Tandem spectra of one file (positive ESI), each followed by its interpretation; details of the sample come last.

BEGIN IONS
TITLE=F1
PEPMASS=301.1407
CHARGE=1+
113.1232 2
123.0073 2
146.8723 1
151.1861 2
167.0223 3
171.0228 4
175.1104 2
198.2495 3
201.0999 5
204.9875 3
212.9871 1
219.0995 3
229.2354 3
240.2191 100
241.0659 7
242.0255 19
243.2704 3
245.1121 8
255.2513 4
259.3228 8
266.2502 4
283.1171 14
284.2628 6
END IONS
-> Ion formula C16H22NaO4+; adduct and structure open. Another ion of the same compound would help confirm this. Some main peaks are unassigned, so the spectrum may be mixed. Observed at 24.7 min.

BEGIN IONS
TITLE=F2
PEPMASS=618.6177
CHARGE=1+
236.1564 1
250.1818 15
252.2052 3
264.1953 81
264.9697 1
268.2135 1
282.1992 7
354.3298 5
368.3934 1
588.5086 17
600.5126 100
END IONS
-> Ion formula C41H80NO2+; adduct and structure open. A better scan would help confirm this. Some main peaks are unassigned, so the spectrum may be mixed. Observed at 25.0 min.

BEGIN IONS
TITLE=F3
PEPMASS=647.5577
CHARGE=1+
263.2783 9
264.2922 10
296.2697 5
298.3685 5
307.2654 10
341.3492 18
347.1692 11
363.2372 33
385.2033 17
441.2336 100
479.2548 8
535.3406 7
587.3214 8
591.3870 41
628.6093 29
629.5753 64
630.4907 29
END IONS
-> Ion formula C39H76NaO5+; adduct and structure open. A better scan would help confirm this. Observed at 25.0 min.

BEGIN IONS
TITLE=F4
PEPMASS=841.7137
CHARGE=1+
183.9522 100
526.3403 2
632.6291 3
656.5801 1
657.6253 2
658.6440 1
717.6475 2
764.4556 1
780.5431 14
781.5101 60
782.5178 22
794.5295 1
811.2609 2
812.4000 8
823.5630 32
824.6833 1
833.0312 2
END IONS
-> Best ion formula, uncertain: C49H98N2O6P+. A better scan would help confirm this. Some main peaks are unassigned, so the spectrum may be mixed. Observed at 24.3 min.

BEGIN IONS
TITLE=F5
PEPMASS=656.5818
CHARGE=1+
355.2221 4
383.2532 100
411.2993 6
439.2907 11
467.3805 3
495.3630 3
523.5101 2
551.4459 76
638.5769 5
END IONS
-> Ion formula C39H78NO6+; adduct and structure open. A better scan would help confirm this. Some main peaks are unassigned, so the spectrum may be mixed. Observed at 24.7 min.

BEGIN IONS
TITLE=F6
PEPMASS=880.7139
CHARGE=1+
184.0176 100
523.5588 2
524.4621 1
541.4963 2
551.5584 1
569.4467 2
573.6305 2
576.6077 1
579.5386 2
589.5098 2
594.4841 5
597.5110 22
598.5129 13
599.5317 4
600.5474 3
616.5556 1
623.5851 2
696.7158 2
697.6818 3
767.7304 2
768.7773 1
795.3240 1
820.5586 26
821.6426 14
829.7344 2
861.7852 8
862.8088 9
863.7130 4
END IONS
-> Best ion formula, uncertain: C52H99NO7P+. A better scan would help confirm this. Observed at 24.9 min.

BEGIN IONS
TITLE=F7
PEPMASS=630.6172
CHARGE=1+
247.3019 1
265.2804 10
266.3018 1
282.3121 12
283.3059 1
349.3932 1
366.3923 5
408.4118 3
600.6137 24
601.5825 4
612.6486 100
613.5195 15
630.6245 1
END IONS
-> Ion formula C42H80NO2+; adduct and structure open. A better scan would help confirm this. Some main peaks are unassigned, so the spectrum may be mixed. Observed at 24.4 min.

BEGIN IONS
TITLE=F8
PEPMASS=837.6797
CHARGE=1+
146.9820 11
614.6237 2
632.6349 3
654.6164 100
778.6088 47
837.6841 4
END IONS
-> Likely the lipid SM 42:1;O2 (C47H95N2O6P, [M+Na]+). (p = 0.83). Observed at 24.4 min.
Peak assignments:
146.9820 = C2H5NaO4P+
778.6088 = C44H86NNaO6P+ (C3H9N lost)
837.6841 = C47H95N2NaO6P+ (precursor)

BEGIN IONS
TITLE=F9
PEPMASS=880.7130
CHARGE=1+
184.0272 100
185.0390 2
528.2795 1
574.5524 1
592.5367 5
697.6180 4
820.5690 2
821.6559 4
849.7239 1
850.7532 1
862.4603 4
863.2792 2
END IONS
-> Best ion formula, uncertain: C52H99NO7P+. A better scan would help confirm this. Observed at 24.3 min.

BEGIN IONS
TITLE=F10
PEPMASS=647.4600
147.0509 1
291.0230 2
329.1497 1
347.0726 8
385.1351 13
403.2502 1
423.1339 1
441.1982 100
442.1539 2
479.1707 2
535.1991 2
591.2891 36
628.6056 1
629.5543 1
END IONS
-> Ion formula C42H64O3P+; adduct and structure open. A better scan would help confirm this. Some main peaks are unassigned, so the spectrum may be mixed. Observed at 24.6 min.

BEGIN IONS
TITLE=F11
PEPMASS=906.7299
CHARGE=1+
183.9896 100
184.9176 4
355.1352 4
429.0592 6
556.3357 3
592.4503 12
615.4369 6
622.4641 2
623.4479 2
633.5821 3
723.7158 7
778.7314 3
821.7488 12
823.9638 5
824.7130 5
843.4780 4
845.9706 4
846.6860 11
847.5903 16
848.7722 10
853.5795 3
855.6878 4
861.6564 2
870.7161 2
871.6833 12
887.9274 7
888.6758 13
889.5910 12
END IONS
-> Best ion formula, uncertain: C54H101NO7P+. A better scan would help confirm this. Some main peaks are unassigned, so the spectrum may be mixed. Observed at 24.6 min.

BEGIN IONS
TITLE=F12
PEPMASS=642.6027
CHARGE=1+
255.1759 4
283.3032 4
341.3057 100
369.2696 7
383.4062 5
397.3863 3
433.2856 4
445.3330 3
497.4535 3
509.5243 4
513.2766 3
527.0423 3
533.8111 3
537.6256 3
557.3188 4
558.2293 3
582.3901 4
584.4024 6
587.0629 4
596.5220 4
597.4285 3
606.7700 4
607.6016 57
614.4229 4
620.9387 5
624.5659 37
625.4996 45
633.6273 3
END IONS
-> Best ion formula, uncertain: C39H80NO5+. Observed at 25.0 min.

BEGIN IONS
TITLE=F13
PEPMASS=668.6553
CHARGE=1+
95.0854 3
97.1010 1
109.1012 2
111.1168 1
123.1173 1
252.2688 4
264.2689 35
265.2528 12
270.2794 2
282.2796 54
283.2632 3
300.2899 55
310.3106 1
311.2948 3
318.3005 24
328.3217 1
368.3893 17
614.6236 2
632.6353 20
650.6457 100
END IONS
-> Likely the lipid Cer 42:0;O3 (C42H85NO4, [M+H]+). (p = 0.72). Observed at 24.8 min.
Peak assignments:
252.2688 = C17H34N+
264.2689 = C18H34N+
265.2528 = C18H33O+
282.2796 = C18H36NO+
300.2899 = C18H38NO2+
318.3005 = C18H40NO3+
368.3893 = C24H50NO+
632.6353 = C42H82NO2+ (2 H2O lost)
650.6457 = C42H84NO3+ (H2O lost)

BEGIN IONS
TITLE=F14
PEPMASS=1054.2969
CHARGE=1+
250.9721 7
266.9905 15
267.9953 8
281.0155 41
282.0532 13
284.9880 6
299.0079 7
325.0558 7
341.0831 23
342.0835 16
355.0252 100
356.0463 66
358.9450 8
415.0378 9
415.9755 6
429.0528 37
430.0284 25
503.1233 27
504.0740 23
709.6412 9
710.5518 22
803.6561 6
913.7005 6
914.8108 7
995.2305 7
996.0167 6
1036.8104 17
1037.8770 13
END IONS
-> Likely siloxane background ion. A better scan would help confirm this. (p = 0.93). Observed at 25.0 min.

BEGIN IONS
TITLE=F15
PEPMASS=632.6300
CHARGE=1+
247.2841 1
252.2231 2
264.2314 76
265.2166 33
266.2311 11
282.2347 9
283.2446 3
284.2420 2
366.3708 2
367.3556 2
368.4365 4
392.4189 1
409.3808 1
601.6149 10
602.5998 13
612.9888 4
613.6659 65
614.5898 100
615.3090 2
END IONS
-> Ion formula C42H82NO2+; adduct and structure open. A better scan would help confirm this. Some main peaks are unassigned, so the spectrum may be mixed. Observed at 24.5 min.

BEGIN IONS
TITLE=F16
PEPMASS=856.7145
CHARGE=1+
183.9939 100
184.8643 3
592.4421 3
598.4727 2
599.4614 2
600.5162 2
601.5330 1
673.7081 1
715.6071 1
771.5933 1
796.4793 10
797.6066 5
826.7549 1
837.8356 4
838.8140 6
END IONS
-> Ion formula C50H99NO7P+; adduct and structure open. A better scan would help confirm this. Observed at 24.8 min.

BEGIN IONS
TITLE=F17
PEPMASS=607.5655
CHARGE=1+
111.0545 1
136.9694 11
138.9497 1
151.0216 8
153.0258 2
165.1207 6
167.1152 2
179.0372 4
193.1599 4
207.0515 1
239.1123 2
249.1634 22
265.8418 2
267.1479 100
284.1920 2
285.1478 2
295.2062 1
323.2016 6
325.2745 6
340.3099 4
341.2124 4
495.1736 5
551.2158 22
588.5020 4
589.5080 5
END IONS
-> Ion formula C39H75O4+; adduct and structure open. A better scan would help confirm this. Some main peaks are unassigned, so the spectrum may be mixed. Observed at 25.0 min.

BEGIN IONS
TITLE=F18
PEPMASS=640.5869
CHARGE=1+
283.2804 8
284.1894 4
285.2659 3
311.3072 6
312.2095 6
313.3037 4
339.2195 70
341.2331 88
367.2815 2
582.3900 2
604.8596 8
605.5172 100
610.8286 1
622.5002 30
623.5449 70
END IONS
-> Best ion formula, uncertain: C39H78NO5+. Observed at 24.2 min.

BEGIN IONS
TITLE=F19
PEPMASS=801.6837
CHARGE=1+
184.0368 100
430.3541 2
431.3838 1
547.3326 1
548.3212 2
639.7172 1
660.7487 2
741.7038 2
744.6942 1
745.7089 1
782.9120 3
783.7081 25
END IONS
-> Best ion formula, uncertain: C46H94N2O6P+. (p = 0.73). Observed at 24.4 min.
Peak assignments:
184.0368 = C4H11NO5P+

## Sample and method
Mass spectrometer: LTQ Velos ETD
Run type: pooled QC
Method: LC-MS/MS lipidomics, positive mode
Dataset: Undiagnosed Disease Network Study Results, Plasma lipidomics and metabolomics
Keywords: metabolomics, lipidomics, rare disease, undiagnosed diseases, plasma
